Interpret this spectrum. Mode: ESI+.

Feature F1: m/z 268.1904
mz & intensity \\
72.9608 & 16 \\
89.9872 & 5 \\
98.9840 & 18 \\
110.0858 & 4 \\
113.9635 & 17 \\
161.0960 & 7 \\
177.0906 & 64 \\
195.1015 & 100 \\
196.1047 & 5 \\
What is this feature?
Ion formula C15H26NO3+; adduct and structure open. This scan alone may not settle the call. Much of the strong signal is not assigned to this ion. It comes off at 235 s.

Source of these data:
Listed for the study as a whole: Bacteria, Fungi
Acquired on: Q Exactive Plus
Preparation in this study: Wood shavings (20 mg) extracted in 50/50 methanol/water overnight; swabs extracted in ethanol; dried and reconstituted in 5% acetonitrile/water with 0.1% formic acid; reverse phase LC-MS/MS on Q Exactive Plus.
Extract: ethanol swab extract
Method: reverse phase LC-MS/MS, Q Exactive Plus
Material: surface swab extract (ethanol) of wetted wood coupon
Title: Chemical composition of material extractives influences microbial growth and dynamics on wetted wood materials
